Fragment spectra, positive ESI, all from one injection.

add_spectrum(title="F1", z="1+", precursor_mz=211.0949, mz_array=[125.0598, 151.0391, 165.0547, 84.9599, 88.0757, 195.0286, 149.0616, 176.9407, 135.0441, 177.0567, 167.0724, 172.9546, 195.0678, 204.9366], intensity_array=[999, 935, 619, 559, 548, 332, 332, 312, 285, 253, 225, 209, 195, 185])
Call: Small ions: 125.0598 C7H9O2+, 88.0757 C4H10NO+. Retention 1.0 min.

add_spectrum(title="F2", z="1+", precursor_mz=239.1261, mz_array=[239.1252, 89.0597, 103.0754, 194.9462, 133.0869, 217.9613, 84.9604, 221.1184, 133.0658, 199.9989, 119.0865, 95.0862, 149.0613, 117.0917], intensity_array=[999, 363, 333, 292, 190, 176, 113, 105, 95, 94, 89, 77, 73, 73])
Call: Ion formula probably C11H20NaO4+. Retention 1.9 min.
Structure candidates for C11H20O4 [M+Na]+, most likely first: 0.14 azelaic acid monoethyl ester, CCOC(=O)CCCCCCCC(=O)O; 0.86 something else
Assigned peaks: 89.0597: C4H9O2+ (loss of C7H11NaO2); 95.0862: C7H11+ (loss of C4H9NaO4); 103.0754: C5H11O2+ (loss of C6H9NaO2); 117.0917: C6H13O2+ (loss of C5H7NaO2); 119.0865: C9H11+ (loss of C2H9NaO4); 133.0658: C9H9O+ (loss of C2H11NaO3); 133.0869: C6H13O3+ (loss of C5H7NaO); 239.1252: C11H20NaO4+ (precursor)

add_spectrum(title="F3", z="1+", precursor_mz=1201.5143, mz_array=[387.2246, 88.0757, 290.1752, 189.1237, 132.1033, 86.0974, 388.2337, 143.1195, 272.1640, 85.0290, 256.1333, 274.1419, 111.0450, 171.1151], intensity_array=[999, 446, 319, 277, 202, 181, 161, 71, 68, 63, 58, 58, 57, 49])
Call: Small ions: 111.0450 C6H7O2+, 88.0757 C4H10NO+, 85.0290 C4H5O2+. Retention 2.0 min.

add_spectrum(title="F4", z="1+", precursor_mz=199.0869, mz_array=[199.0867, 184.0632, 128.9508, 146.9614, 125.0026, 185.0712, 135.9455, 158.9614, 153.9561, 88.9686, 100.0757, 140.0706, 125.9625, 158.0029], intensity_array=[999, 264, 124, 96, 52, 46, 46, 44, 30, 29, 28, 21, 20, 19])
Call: No confident match or formula. Retention 2.6 min.

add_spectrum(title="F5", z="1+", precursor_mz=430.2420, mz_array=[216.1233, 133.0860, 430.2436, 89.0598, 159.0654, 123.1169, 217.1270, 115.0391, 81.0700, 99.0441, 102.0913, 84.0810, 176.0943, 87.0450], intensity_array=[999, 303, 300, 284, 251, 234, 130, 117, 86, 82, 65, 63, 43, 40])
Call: [M+H]+ of C21H35NO8; best candidate, uncertain: COC(=O)CCC(=O)OCCN1C(C)(C)CC(OC(=O)CCC(=O)OC)CC1(C)C. Retention 2.6 min.
Structure candidates for C21H35NO8 [M+H]+, most likely first: 0.65 COC(=O)CCC(=O)OCCN1C(C)(C)CC(OC(=O)CCC(=O)OC)CC1(C)C; 0.35 something else
Assigned peaks: 81.0700: C6H9+; 84.0810: C5H10N+; 89.0598: C4H9O2+; 99.0441: C5H7O2+; 102.0913: C5H12NO+; 115.0391: C5H7O3+; 123.1169: C9H15+; 133.0860: C6H13O3+; 159.0654: C7H11O4+; 216.1233: C10H18NO4+; 430.2436: C21H36NO8+ (precursor)

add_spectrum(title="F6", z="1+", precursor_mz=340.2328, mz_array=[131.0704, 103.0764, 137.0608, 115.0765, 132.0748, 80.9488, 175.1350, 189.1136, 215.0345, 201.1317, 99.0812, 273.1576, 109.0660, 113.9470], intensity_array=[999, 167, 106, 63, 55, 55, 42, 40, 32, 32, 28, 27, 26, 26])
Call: C15H34NO7+; most likely C15H30O7 as [M+NH4]+. No structure assigned. Another ion of the same compound would help confirm this. Retention 2.9 min.
Assigned peaks: 103.0764: C5H11O2+; 131.0704: C6H11O3+; 137.0608: C8H9O2+

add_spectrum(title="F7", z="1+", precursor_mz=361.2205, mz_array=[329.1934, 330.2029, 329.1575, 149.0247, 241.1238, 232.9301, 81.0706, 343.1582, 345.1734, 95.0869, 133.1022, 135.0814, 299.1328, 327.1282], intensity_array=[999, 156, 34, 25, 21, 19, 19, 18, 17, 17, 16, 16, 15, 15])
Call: Ranked ion formulas (unconfirmed): C22H33O2S+ 0.29. Losses from the precursor: CH4O to 329.1934. Retention 2.9 min.

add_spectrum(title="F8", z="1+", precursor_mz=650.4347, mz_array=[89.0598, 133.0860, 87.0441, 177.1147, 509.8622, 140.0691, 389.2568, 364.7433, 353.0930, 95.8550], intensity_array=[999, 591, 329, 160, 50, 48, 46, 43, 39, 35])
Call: C29H64NO14+; most likely C29H60O14 as [M+NH4]+. No structure assigned. Retention 3.0 min.
Assigned peaks: 87.0441: C4H7O2+; 89.0598: C4H9O2+; 133.0860: C6H13O3+; 177.1147: C11H15NO+•

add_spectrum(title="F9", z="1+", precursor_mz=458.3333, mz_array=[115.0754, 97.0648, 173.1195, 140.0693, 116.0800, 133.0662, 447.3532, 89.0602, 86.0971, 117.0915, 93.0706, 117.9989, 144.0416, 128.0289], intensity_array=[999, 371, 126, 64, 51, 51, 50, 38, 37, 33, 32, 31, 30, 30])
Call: C21H48NO9+; most likely C21H44O9 as [M+NH4]+. No structure assigned. Likely class: Organooxygen compounds. A better scan would help confirm this. Retention 3.2 min.
Structure candidates for C21H44O9 [M+NH4]+, most likely first: 0.07 CC(CO)OCC(C)OCC(C)OCC(C)OCC(C)OCCOCCOCCO (in silico); 0.03 CC(O)COC(C)COC(C)COC(C)COC(C)COCCOCCOCCO (in silico); 0.90 something else
Assigned peaks: 97.0648: C6H9O+; 115.0754: C6H11O2+; 173.1195: C12H15N+•

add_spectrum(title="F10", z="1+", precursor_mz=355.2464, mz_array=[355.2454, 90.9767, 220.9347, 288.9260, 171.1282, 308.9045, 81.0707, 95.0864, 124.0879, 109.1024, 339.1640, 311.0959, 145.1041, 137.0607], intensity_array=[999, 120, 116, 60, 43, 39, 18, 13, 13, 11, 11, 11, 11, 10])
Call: Small ions: 95.0864 C7H11+, 81.0707 C6H9+. Retention 3.7 min.

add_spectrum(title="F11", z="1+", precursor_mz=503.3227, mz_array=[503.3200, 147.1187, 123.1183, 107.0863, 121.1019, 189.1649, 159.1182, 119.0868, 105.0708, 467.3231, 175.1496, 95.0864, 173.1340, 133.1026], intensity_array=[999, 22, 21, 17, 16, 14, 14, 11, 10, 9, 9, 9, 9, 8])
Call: Ion formula probably C24H48NaO9+. Another ion of the same compound would help confirm this. Retention 4.0 min.

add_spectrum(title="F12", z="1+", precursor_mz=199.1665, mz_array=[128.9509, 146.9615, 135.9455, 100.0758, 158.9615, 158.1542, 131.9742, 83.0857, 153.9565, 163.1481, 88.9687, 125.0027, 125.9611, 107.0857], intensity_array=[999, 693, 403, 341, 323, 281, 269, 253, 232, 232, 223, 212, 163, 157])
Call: Small ions: 158.1542 C9H20NO+. Retention 4.0 min.

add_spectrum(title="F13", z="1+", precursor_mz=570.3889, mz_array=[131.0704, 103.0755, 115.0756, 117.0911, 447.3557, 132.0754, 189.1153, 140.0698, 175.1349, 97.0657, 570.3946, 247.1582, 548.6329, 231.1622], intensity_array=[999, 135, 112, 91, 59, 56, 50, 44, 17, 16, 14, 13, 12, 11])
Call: Small ions: 131.0704 C6H11O3+, 117.0911 C6H13O2+, 115.0756 C6H11O2+, 103.0755 C5H11O2+. Retention 4.3 min.

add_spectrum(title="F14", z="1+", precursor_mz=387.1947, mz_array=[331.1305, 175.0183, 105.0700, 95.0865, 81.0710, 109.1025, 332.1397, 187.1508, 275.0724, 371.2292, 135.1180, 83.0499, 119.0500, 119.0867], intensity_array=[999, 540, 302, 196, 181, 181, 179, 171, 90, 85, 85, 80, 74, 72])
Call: Ion formula probably C21H32KO4+. Retention 4.8 min.
Assigned peaks: 83.0499: C5H7O+; 95.0865: C7H11+; 105.0700: C8H9+; 119.0500: C8H7O+; 331.1305: C17H24KO4+ (loss of C4H8); 332.1397: C17H25KO4+•

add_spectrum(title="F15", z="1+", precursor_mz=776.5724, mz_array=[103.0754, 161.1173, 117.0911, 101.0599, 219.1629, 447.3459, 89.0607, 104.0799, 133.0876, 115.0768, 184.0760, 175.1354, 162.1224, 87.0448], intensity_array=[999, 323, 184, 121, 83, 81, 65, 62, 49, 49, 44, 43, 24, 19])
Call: C38H82NO14+; most likely C38H78O14 as [M+NH4]+. No structure assigned. Retention 4.9 min.
Structure candidates for C38H78O14 [M+NH4]+, most likely first: 0.06 CC(O)COC(C)COC(C)COC(C)COC(C)COC(C)COC(C)COC(C)COC(C)COC(C)COC(C)COC(C)COCCO (in silico); 0.06 CCOCC(O)COC(C)COC(C)COC(C)COC(C)COC(C)COC(C)COC(C)COC(C)COC(C)COC(C)COC(C)CO; 0.05 CC(CO)OCC(C)OCC(C)OCC(C)OCC(C)OCC(C)OCC(C)OCC(C)OCC(C)OCC(C)OCC(C)OCC(C)OCCO (in silico); 0.83 something else
Assigned peaks: 89.0607: C4H9O2+; 101.0599: C5H9O2+; 103.0754: C5H11O2+; 117.0911: C6H13O2+; 161.1173: C8H17O3+; 184.0760: C12H10NO+

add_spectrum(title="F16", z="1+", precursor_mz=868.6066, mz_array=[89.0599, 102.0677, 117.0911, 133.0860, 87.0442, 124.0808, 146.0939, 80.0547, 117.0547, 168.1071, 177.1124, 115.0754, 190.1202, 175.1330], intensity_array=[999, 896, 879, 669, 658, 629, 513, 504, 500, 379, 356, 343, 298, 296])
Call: Small ions: 133.0860 C6H13O3+, 117.0911 C6H13O2+, 117.0547 C5H9O3+, 115.0754 C6H11O2+, 89.0599 C4H9O2+, 87.0442 C4H7O2+. Often a marker: 133.0860 (polyethylene glycol unit), 89.0599 (polyethylene glycol unit); isomers are possible. Retention 6.5 min.

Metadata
Sample origin: Zea mays
Mass spectrometer: Q-Exactive
Preparation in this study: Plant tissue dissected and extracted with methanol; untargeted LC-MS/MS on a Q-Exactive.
Treatment: untreated control
Extract: methanol
Material: corn plant tissue
Title: Corn-Bacillus Interaction V
